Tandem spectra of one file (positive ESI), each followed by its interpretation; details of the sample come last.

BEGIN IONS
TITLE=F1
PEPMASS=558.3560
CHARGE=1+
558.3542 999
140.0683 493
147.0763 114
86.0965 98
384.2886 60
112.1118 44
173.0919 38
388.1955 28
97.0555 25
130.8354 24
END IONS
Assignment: Fragments with one fitting formula: 173.0919 C7H13N2O3+, 147.0763 C5H11N2O3+, 112.1118 C7H14N+, 86.0965 C5H12N+. No confident formula. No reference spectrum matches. tR 4.0 min.

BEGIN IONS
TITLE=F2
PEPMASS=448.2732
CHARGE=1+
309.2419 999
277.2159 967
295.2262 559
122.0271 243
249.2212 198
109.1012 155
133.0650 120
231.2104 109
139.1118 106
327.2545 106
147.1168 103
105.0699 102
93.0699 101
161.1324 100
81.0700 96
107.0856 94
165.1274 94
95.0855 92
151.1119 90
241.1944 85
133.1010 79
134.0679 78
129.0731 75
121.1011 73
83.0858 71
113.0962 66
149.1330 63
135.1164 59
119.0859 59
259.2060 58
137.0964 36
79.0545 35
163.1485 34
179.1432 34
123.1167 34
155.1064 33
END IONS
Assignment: Best ion formula, uncertain: C22H42NO6S+. tR 4.0 min.
Fragment ions: m/z 327.2545 C19H35O4+; m/z 309.2419 C19H33O3+; m/z 295.2262 C18H31O3+; m/z 277.2159 C18H29O2+; m/z 249.2212 C17H29O+; m/z 241.1944 C18H25+; m/z 231.2104 C17H27+; m/z 165.1274 C11H17O+; m/z 161.1324 C12H17+; m/z 151.1119 C10H15O+; m/z 149.1330 C11H17+; m/z 147.1168 C11H15+; m/z 139.1118 C9H15O+; m/z 135.1164 C10H15+; m/z 133.1010 C10H13+; m/z 133.0650 C9H9O+; m/z 129.0731 C7H13S+; m/z 122.0271 C3H8NO2S+; m/z 121.1011 C9H13+; m/z 119.0859 C9H11+; m/z 113.0962 C7H13O+; m/z 109.1012 C8H13+; m/z 107.0856 C8H11+; m/z 105.0699 C8H9+; m/z 95.0855 C7H11+; m/z 93.0699 C7H9+; m/z 83.0858 C6H11+; m/z 81.0700 C6H9+

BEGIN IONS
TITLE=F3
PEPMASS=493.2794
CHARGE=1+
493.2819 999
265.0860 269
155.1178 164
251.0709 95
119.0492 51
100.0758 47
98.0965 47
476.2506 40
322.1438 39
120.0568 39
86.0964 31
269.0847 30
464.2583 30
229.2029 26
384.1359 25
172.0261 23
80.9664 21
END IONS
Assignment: Tentatively O=C1C2c3cc(ccc3OC2c2ccc(O)cc2)C2CC(O)=NCCCN1CCCCNCCCN2 or a related isomer (C28H36N4O4, [M+H]+). tR 4.1 min.
Possible structures for C28H36N4O4 [M+H]+ (probability): O=C1C2c3cc(ccc3OC2c2ccc(O)cc2)C2CC(O)=NCCCN1CCCCNCCCN2: 0.35; O=C1CC2NCCCNCCCCN(CCCN1)C(=O)C=Cc1ccc(O)c(c1)Oc1ccc2cc1: 0.12; O=C1CC2NCCCNCCCCN(CCCN1)C(=O)C1c3c(cccc32)OC1c1ccc(O)cc1: 0.11; O=C1CC2NCCCCNCCCN(CCCN1)C(=O)C1c3cc2ccc3OC1c1ccc(O)cc1: 0.06; none of these: 0.36
Fragment ions: m/z 493.2819 C28H37N4O4+ precursor; m/z 322.1438 C20H20NO3+; m/z 269.0847 C19H11NO+•; m/z 265.0860 C17H13O3+; m/z 251.0709 C16H11O3+; m/z 229.2029 C11H25N4O+; m/z 155.1178 C8H15N2O+; m/z 120.0568 C8H8O+•; m/z 119.0492 C8H7O+; m/z 100.0758 C5H10NO+; m/z 98.0965 C6H12N+; m/z 86.0964 C5H12N+

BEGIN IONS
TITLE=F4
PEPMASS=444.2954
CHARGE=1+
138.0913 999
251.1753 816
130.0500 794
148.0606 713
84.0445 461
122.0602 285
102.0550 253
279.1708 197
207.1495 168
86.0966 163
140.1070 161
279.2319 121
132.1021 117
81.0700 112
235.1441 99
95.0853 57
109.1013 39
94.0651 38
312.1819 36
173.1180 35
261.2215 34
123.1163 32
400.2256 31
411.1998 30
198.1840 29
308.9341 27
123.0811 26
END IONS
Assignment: Tentatively 2-(17-carboxyheptadecanoylamino)pentanedioic acid, O=C(O)CCCCCCCCCCCCCCCCC(=O)NC(CCC(=O)O)C(=O)O or a related isomer (C23H41NO7, [M+H]+). Class: Carboxylic acids and derivatives. tR 4.1 min.
Possible structures for C23H41NO7 [M+H]+ (probability): 2-(17-carboxyheptadecanoylamino)pentanedioic acid, O=C(O)CCCCCCCCCCCCCCCCC(=O)NC(CCC(=O)O)C(=O)O: 0.14; O=C(O)CCC(NC(=O)CCCCCCCC1OC1CCCCCCCCO)C(=O)O (in silico): 0.05; none of these: 0.81
Fragment ions: m/z 279.2319 C18H31O2+; m/z 148.0606 C5H10NO4+; m/z 140.1070 C8H14NO+; m/z 138.0913 C8H12NO+; m/z 132.1021 C6H14NO2+; m/z 130.0500 C5H8NO3+; m/z 122.0602 C7H8NO+; m/z 102.0550 C4H8NO2+; m/z 95.0853 C7H11+; m/z 86.0966 C5H12N+; m/z 84.0445 C4H6NO+; m/z 81.0700 C6H9+

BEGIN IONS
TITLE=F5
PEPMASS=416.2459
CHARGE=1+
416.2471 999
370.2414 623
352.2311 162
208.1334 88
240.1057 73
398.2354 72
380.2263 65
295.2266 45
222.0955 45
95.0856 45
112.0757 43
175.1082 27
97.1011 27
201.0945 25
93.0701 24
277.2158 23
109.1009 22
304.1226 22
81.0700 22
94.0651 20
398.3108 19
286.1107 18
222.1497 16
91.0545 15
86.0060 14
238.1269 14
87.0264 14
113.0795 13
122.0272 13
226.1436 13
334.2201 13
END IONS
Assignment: Best ion formula, uncertain: C21H38NO5S+. tR 4.1 min.
Fragment ions: m/z 416.2471 C21H38NO5S+ precursor; m/z 398.2354 C21H36NO4S+ (H2O lost); m/z 380.2263 C21H34NO3S+ (2 H2O lost); m/z 370.2414 C20H36NO3S+ (CH2O2 lost); m/z 352.2311 C20H34NO2S+ (CH2O2 + H2O lost); m/z 295.2266 C18H31O3+; m/z 240.1057 C12H18NO2S+; m/z 222.0955 C12H16NOS+; m/z 208.1334 C12H18NO2+; m/z 112.0757 C6H10NO+; m/z 97.1011 C7H13+; m/z 95.0856 C7H11+

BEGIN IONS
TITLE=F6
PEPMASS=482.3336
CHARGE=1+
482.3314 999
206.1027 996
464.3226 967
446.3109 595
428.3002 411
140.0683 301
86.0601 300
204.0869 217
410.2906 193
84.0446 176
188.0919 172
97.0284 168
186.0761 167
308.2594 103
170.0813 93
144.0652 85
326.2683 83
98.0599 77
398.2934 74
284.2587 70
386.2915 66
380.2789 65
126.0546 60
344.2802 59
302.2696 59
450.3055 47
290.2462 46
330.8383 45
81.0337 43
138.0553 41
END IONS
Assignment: Mass differences fit H2O to 464.3226, 2 H2O to 446.3109, 3 H2O to 428.3002. Fragments with one fitting formula: 144.0652 C6H10NO3+, 86.0601 C4H8NO+, 84.0446 C4H6NO+. No confident formula. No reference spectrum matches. tR 4.1 min.

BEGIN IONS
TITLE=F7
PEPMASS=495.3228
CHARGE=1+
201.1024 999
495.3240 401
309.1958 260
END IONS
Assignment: Tentative formulas, best first: C30H43N2O4+, score 0.43. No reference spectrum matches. tR 4.1 min.

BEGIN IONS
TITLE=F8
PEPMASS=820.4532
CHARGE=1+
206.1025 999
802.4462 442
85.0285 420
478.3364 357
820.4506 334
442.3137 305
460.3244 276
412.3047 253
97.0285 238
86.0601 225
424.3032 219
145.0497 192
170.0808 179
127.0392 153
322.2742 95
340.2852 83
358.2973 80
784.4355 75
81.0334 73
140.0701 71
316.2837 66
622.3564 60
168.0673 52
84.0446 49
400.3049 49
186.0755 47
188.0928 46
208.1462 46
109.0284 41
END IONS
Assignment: Mass differences fit H2O to 802.4462. Fragments with one fitting formula: 127.0392 C6H7O3+, 86.0601 C4H8NO+, 85.0285 C4H5O2+. No confident formula. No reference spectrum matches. tR 4.1 min.

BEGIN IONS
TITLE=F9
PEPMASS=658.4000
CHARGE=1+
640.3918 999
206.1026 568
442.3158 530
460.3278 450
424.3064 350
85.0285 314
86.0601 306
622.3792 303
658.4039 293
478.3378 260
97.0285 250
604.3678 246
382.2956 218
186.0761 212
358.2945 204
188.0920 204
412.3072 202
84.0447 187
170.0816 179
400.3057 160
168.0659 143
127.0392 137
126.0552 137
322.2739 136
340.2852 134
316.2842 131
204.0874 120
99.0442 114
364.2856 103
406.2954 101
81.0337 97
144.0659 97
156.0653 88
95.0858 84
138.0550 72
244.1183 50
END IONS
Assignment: Mass differences fit H2O to 640.3918, 2 H2O to 622.3792, 3 H2O to 604.3678, C6H12O6 to 478.3378. Tentative formulas, best first: C34H62NO7P2+, score 0.89. Top candidate: [M+H]+ of C34H61NO7P2. If C34H62NO7P2+: fragments: 640.3918 C34H60NO6P2+, 622.3792 C34H58NO5P2+, 604.3678 C34H56NO4P2+, 406.2954 C24H40NO4+, 382.2956 C22H40NO4+, 364.2856 C22H38NO3+, 358.2945 C20H40NO4+, 340.2852 C20H38NO3+, 322.2739 C20H36NO2+, 316.2842 C18H38NO3+, 188.0920 C8H14NO4+, 186.0761 C8H12NO4+, 170.0816 C8H12NO3+, 168.0659 C8H10NO3+, 156.0653 C7H10NO3+, 144.0659 C6H10NO3+, 138.0550 C7H8NO2+, 127.0392 C6H7O3+, 126.0552 C6H8NO2+, 99.0442 C5H7O2+, 97.0285 C5H5O2+, 95.0858 C7H11+, 86.0601 C4H8NO+, 85.0285 C4H5O2+, 84.0447 C4H6NO+, 81.0337 C5H5O+. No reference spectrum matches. tR 4.2 min.

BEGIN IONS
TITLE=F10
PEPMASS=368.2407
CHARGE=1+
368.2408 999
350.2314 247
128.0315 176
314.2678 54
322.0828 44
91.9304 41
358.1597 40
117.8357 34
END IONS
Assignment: Best ion formula, uncertain: C18H35NNaO5+. tR 4.2 min.
Possible structures for C18H35NO5 [M+Na]+ (probability): CCCCCCCCCCCCC(O)CC(=O)NC(CO)C(=O)O (in silico): 0.07; Broussonetine D, O=C(CCCCO)CCCCCCCCC1NC(CO)C(O)C1O: 0.06; none of these: 0.87
Fragment ions: m/z 368.2408 C18H35NNaO5+ precursor; m/z 350.2314 C18H33NNaO4+ (H2O lost); m/z 128.0315 C3H7NNaO3+

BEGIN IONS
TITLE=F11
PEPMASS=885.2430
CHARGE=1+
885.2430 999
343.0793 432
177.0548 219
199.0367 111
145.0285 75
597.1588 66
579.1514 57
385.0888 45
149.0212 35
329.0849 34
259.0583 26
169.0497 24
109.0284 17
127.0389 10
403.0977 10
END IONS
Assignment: Tentatively COc1cc(C=CC(=O)OCC2OC(COC(C)=O)(OC3OC(COC(C)=O)C(O)C(OC(C)=O)C3OC(C)=O)C(OC(=O)C=Cc3ccc(O)c(OC)c3)C2O)ccc1O or a related isomer (C40H46O21, [M+Na]+). Class: Carboxylic acids and derivatives. tR 4.2 min.
Possible structures for C40H46O21 [M+Na]+ (probability): COc1cc(C=CC(=O)OCC2OC(COC(C)=O)(OC3OC(COC(C)=O)C(OC(C)=O)C(O)C3OC(C)=O)C(OC(=O)C=Cc3ccc(O)c(OC)c3)C2O)ccc1O: 0.30; COc1cc(C=CC(=O)OCC2OC(COC(C)=O)(OC3OC(COC(C)=O)C(O)C(OC(C)=O)C3OC(C)=O)C(OC(=O)C=Cc3ccc(O)c(OC)c3)C2O)ccc1O: 0.19; COc1cc(C=CC(=O)OCC2OC(COC(C)=O)(OC3OC(COC(C)=O)C(OC(C)=O)C(OC(C)=O)C3O)C(OC(=O)C=Cc3ccc(O)c(OC)c3)C2O)ccc1O: 0.12; COc1cc(C=CC(=O)OCC2OC(CO)(OC3OC(COC(C)=O)C(OC(C)=O)C(OC(C)=O)C3OC(C)=O)C(OC(=O)C=Cc3ccc(O)c(OC)c3)C2O)ccc1O: 0.06; none of these: 0.33
Fragment ions: m/z 885.2430 C40H46NaO21+ precursor; m/z 385.0888 C18H18NaO8+; m/z 343.0793 C16H16NaO7+; m/z 259.0583 C12H12NaO5+; m/z 199.0367 C10H8NaO3+; m/z 177.0548 C10H9O3+; m/z 169.0497 C8H9O4+; m/z 149.0212 C6H6NaO3+; m/z 145.0285 C9H5O2+; m/z 109.0284 C6H5O2+

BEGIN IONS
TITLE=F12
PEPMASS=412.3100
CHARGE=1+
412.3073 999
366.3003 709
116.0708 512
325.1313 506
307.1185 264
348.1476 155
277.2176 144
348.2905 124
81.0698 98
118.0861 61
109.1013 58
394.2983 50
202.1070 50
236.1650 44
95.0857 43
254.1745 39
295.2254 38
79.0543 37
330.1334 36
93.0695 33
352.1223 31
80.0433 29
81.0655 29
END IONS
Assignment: Fragments with one fitting formula: 118.0861 C5H12NO2+, 116.0708 C5H10NO2+, 109.1013 C8H13+, 95.0857 C7H11+, 81.0698 C6H9+, 79.0543 C6H7+. No confident formula. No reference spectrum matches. tR 4.2 min.

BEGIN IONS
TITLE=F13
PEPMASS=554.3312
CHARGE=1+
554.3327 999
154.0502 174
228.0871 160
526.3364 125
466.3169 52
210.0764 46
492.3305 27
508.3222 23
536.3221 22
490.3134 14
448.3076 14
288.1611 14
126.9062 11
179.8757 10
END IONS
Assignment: Best ion formula, uncertain: C29H48NO9+. tR 4.2 min.
Fragment ions: m/z 554.3327 C29H48NO9+ precursor; m/z 536.3221 C29H46NO8+ (H2O lost); m/z 526.3364 C28H48NO8+ (CO lost); m/z 492.3305 C28H46NO6+ (CH2O3 lost); m/z 466.3169 C26H44NO6+ (C3H4O3 lost); m/z 448.3076 C26H42NO5+; m/z 288.1611 C17H22NO3+; m/z 228.0871 C10H14NO5+; m/z 210.0764 C10H12NO4+; m/z 154.0502 C7H8NO3+

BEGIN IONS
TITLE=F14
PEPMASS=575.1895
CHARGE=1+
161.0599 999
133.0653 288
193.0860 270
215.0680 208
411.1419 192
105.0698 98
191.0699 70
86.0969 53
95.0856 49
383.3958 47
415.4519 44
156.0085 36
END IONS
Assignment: Fragments with one fitting formula: 105.0698 C8H9+, 86.0969 C5H12N+. No confident formula. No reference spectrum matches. tR 4.3 min.

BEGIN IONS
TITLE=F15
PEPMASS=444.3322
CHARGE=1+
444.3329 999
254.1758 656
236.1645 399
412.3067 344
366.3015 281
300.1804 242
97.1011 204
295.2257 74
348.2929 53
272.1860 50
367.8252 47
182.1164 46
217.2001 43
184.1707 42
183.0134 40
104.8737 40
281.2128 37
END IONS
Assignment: Likely formula C24H45NO6 ([M+H]+, ion C24H46NO6+). tR 4.3 min.
Fragment ions: m/z 444.3329 C24H46NO6+ precursor; m/z 412.3067 C23H42NO5+ (CH4O lost); m/z 366.3015 C22H40NO3+ (C2H6O3 lost); m/z 300.1804 C15H26NO5+; m/z 295.2257 C18H31O3+; m/z 281.2128 C17H29O3+; m/z 272.1860 C14H26NO4+; m/z 254.1758 C14H24NO3+; m/z 236.1645 C14H22NO2+; m/z 184.1707 C11H22NO+; m/z 97.1011 C7H13+

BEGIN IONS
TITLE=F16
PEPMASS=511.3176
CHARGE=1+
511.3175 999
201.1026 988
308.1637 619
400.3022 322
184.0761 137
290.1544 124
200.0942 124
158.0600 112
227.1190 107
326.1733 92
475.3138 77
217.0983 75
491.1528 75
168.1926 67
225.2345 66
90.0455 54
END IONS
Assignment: Tentative formulas, best first: C30H43N2O5+, score 0.14. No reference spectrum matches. tR 4.3 min.

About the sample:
Sample origin: Zea mays, Bacillus subtilis
MS platform: Q-Exactive
Preparation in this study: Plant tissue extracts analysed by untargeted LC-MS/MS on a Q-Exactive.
Material: seed
Time: time point T4
Title: Corn Time Laps II
